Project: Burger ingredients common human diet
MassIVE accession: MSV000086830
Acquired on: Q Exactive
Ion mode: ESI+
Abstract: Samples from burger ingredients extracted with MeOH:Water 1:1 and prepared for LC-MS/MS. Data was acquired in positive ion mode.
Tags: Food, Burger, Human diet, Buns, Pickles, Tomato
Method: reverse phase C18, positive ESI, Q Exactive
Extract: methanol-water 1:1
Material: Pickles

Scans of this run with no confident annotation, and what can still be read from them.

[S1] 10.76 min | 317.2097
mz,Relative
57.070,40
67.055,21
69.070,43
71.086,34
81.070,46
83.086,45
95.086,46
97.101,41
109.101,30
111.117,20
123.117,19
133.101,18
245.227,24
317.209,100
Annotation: Tentative composition C18H30NaO3+. This ion alone may not settle the call. Estimated probability 0.77.
Peak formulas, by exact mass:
317.209 precursor
133.101 C10H13+ loss of C8H17NaO3
123.117 C9H15+ loss of C9H15NaO3
111.117 C8H15+
109.101 C8H13+
97.101 C7H13+
95.086 C7H11+
83.086 C6H11+
81.070 C6H9+
71.086 C5H11+
69.070 C5H9+
67.055 C5H7+
57.070 C4H9+

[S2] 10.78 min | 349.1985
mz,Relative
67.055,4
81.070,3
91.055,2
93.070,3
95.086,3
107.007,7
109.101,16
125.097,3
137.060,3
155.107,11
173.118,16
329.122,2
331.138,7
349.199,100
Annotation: Ion C18H30NaO5+, likely [M+Na]+ of C18H30O5; structure open. Estimated probability 0.73.
Peak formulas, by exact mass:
349.199 precursor
173.118 C9H17O3+ loss of C9H13NaO2
155.107 C9H15O2+ loss of C9H15NaO3
137.060 C8H9O2+
125.097 C8H13O+
109.101 C8H13+
95.086 C7H11+
93.070 C7H9+
91.055 C7H7+
81.070 C6H9+
67.055 C5H7+

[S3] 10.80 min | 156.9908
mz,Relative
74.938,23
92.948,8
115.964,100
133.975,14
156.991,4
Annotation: Reads as inorganic or metal-containing ion. Estimated probability 0.80.

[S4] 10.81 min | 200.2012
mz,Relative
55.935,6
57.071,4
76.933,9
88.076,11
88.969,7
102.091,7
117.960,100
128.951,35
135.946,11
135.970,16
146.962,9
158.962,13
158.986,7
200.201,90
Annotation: Composition C12H26NO+; not identified further. Much of the strong signal is not assigned to this ion.

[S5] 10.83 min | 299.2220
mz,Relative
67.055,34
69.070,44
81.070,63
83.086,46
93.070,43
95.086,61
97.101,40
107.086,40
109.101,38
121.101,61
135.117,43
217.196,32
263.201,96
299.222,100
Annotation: Composition C17H31O4+; not identified further. Estimated probability 1.00.
Peak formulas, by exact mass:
299.222 precursor
263.201 C17H27O2+ loss of 2 H2O
217.196 C16H25+ loss of CH6O4
135.117 C10H15+ loss of C7H16O4
109.101 C8H13+ loss of C9H18O4
107.086 C8H11+ loss of C9H20O4
97.101 C7H13+
95.086 C7H11+
93.070 C7H9+
83.086 C6H11+
81.070 C6H9+
69.070 C5H9+
67.055 C5H7+

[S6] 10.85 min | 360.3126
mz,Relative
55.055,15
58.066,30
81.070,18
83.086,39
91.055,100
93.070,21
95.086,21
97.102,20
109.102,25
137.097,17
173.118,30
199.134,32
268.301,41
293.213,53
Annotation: Small ions: 173.118 C9H17O3+, 137.097 C9H13O+, 109.102 C8H13+, 97.102 C7H13+, 95.086 C7H11+, 93.070 C7H9+, 91.055 C7H7+, 83.086 C6H11+, 81.070 C6H9+. Commonly read as 91.055 (benzyl or tropylium), though other structures fit.

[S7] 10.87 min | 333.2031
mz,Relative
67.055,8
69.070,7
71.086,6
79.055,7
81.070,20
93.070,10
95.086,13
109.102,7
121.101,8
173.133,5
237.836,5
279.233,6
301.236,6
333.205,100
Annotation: Tentative composition C18H30NaO4+. This ion alone may not settle the call. Estimated probability 0.51.
Peak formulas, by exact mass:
333.205 precursor
173.133 C13H17+ loss of C5H13NaO4
109.102 C8H13+
95.086 C7H11+
93.070 C7H9+
81.070 C6H9+
79.055 C6H7+
71.086 C5H11+
69.070 C5H9+
67.055 C5H7+

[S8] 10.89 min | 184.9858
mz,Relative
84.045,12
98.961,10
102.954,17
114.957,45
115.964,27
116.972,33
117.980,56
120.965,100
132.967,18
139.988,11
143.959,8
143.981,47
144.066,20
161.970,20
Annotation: Reads as inorganic or metal-containing ion. Estimated probability 0.80.

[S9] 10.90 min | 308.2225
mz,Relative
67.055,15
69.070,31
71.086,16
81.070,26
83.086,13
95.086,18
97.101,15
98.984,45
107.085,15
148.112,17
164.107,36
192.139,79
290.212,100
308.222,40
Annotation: Ion C18H30NO3+, likely [M+H]+ of C18H29NO3; structure open. Estimated probability 0.89.
Peak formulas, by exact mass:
308.222 precursor
290.212 C18H28NO2+ loss of H2O
192.139 C12H18NO+ loss of C6H12O2
164.107 C10H14NO+ loss of C8H16O2
148.112 C10H14N+ loss of C8H16O3
107.085 C8H11+
97.101 C7H13+
95.086 C7H11+
83.086 C6H11+
81.070 C6H9+
71.086 C5H11+
69.070 C5H9+
67.055 C5H7+

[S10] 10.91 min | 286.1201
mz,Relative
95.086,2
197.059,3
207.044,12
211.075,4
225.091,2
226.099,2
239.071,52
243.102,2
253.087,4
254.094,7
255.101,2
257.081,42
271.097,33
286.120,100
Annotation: Tentative formulas, best first: C13H21NO4P+ (76% of fragment height). Mass differences fit CH4O to 254.094.

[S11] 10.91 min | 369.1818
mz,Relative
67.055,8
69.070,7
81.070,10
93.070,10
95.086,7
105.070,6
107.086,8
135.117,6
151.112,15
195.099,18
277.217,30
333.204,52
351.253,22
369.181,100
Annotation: Small ions: 151.112 C10H15O+, 135.117 C10H15+, 107.086 C8H11+, 105.070 C8H9+, 95.086 C7H11+, 93.070 C7H9+, 81.070 C6H9+, 69.070 C5H9+, 67.055 C5H7+.

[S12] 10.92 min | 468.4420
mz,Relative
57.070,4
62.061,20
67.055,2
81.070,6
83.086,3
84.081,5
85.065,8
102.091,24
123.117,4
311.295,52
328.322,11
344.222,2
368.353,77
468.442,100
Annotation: Likely CCCCCCCCCCCCCCCCCC(=O)OCCN1C(C)(C)CC(O)CC1(C)C or a close isomer (C29H57NO3, [M+H]+). Class: Fatty Acyls. Estimated probability 0.72.
Peak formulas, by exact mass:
468.442 precursor
368.353 C23H46NO2+ loss of C6H12O
328.322 C20H42NO2+ loss of C9H16O
311.295 C20H39O2+ loss of C9H19NO
123.117 C9H15+
102.091 C5H12NO+
85.065 C5H9O+
84.081 C5H10N+
81.070 C6H9+
62.061 C2H8NO+
57.070 C4H9+
Structure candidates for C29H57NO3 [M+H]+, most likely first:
CCCCCCCCCCCCCCCCCC(=O)OCCN1C(C)(C)CC(O)CC1(C)C (0.72)
not listed (0.28)

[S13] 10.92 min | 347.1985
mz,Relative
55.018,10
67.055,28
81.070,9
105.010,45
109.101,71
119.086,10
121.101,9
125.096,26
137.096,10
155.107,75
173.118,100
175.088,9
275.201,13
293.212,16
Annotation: Tentative formulas, best first: C17H32O5P+ (91% of fragment height); C19H32KO3+ (97% of fragment height). Small ions: 173.118 C9H17O3+, 155.107 C9H15O2+, 137.096 C9H13O+, 125.096 C8H13O+, 119.086 C9H11+, 109.101 C8H13+, 81.070 C6H9+, 67.055 C5H7+, 55.018 C3H3O+.

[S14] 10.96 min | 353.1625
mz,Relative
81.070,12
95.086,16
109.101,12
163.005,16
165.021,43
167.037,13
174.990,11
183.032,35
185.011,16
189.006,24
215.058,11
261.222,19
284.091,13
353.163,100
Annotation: Reads as metal adduct ion. Estimated probability 0.63.

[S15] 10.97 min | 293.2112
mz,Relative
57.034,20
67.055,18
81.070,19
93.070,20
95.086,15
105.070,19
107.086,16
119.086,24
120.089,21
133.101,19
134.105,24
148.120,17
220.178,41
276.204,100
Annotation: Tentative composition C18H29O3+. Much of the strong signal is not assigned to this ion.

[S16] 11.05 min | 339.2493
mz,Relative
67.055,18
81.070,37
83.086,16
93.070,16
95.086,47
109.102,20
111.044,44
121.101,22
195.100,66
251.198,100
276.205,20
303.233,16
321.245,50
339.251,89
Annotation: Small ions: 111.044 C6H7O2+, 109.102 C8H13+, 95.086 C7H11+, 93.070 C7H9+, 83.086 C6H11+, 81.070 C6H9+, 67.055 C5H7+.

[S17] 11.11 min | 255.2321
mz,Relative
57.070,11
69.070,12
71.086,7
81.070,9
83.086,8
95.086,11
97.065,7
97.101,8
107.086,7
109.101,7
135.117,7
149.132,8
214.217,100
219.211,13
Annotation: Composition C16H31O2+; not identified further. Much of the strong signal is not assigned to this ion.

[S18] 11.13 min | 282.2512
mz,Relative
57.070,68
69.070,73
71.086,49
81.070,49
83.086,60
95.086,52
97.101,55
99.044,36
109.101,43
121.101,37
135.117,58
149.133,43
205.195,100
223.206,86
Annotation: Tentative composition C18H33O2+. The selected precursor is its M+1 isotope peak. Estimated probability 0.87.

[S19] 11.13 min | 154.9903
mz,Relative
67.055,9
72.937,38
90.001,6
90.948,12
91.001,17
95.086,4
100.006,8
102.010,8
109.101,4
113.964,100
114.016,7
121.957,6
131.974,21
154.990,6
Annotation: Probably not a sample metabolite as such: iron adduct ion, FeC4H7N2O+. Estimated probability 0.86.

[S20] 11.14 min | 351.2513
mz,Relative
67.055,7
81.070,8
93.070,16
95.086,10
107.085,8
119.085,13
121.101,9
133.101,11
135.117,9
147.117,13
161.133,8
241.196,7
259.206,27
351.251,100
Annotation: Small ions: 147.117 C11H15+, 135.117 C10H15+, 133.101 C10H13+, 119.085 C9H11+, 107.085 C8H11+, 95.086 C7H11+, 93.070 C7H9+, 81.070 C6H9+, 67.055 C5H7+.

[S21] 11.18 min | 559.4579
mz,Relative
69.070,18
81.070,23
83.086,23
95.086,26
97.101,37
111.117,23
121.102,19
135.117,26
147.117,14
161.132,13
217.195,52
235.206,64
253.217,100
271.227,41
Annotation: Tentative composition C32H63O7+. Estimated probability 0.53.
Peak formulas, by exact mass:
271.227 C16H31O3+
253.217 C16H29O2+
235.206 C16H27O+
217.195 C16H25+
161.132 C12H17+
147.117 C11H15+
135.117 C10H15+
111.117 C8H15+
97.101 C7H13+
95.086 C7H11+
83.086 C6H11+
81.070 C6H9+
69.070 C5H9+
Structure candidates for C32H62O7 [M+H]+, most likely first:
O=C(O)CCCCCCCCC(O)CCCCCCOC(=O)CCCCCCCCC(O)CCCCCCO (0.07)
O=C(O)CCCCCCCCC(CCCCCCO)OC(=O)CCCCCCCCC(O)CCCCCCO (0.06)
not listed (0.87)

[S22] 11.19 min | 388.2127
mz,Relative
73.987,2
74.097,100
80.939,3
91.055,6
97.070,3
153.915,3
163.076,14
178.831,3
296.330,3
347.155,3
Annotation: Composition C22H30NO5+; not identified further. A better scan would help confirm this. Estimated probability 0.92.
Peak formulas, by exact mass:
163.076 C10H11O2+
91.055 C7H7+

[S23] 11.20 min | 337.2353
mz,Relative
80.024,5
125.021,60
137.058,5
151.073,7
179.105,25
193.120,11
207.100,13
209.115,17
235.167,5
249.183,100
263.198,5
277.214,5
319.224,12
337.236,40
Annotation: Tentative composition C18H34NaO4+. A better scan would help confirm this. Estimated probability 0.73.
Peak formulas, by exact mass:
337.236 precursor
319.224 C18H32NaO3+ loss of H2O
277.214 C16H30NaO2+ loss of C2H4O2
263.198 C15H28NaO2+ loss of C3H6O2
249.183 C14H26NaO2+ loss of C4H8O2
235.167 C13H24NaO2+ loss of C5H10O2
209.115 C10H18NaO3+ loss of C8H16O
207.100 C10H16NaO3+ loss of C8H18O
193.120 C10H18NaO2+ loss of C8H16O2
179.105 C9H16NaO2+ loss of C9H18O2
151.073 C7H12NaO2+ loss of C11H22O2
137.058 C6H10NaO2+
125.021 C4H6NaO3+

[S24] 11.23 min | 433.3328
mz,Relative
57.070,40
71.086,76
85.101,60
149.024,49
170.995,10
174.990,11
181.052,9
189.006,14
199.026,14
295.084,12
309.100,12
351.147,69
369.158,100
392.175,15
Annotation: Composition C27H45O4+; not identified further. Much of the strong signal is not assigned to this ion.

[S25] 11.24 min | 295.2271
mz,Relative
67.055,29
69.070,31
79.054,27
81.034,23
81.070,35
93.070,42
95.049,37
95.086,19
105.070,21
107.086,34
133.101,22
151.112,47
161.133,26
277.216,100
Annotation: Ion C18H31O3+, likely [M+H]+ of C18H30O3; structure open. Class: Fatty Acyls. Estimated probability 0.99.
Peak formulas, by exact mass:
277.216 C18H29O2+ loss of H2O
161.133 C12H17+ loss of C6H14O3
151.112 C10H15O+ loss of C8H16O2
133.101 C10H13+ loss of C8H18O3
107.086 C8H11+ loss of C10H20O3
105.070 C8H9+ loss of C10H22O3
95.086 C7H11+
95.049 C6H7O+
93.070 C7H9+
81.070 C6H9+
81.034 C5H5O+
79.054 C6H7+
69.070 C5H9+
67.055 C5H7+

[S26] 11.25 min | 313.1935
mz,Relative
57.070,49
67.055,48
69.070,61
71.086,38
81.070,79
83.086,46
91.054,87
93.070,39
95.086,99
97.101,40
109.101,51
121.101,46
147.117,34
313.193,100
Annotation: Tentative formulas, best first: C17H30O3P+ (96% of fragment height). Small ions: 147.117 C11H15+, 109.101 C8H13+, 97.101 C7H13+, 95.086 C7H11+, 93.070 C7H9+, 91.054 C7H7+, 83.086 C6H11+, 81.070 C6H9+, 71.086 C5H11+, 69.070 C5H9+, 67.055 C5H7+, 57.070 C4H9+. Commonly read as 91.054 (benzyl or tropylium), though other structures fit.

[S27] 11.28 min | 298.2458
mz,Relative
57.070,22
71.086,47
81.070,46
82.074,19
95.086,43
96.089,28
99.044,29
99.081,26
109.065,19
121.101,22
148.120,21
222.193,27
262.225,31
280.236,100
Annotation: Composition C18H33O3+; not identified further. The selected precursor is its M+1 isotope peak. Estimated probability 0.96.

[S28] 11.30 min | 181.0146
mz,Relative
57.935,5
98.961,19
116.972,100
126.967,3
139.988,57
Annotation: Reads as inorganic or metal-containing ion. Estimated probability 0.80.

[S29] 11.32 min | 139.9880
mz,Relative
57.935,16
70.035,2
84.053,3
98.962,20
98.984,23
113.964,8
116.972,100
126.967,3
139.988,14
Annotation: Reads as inorganic or metal-containing ion. Estimated probability 0.80.
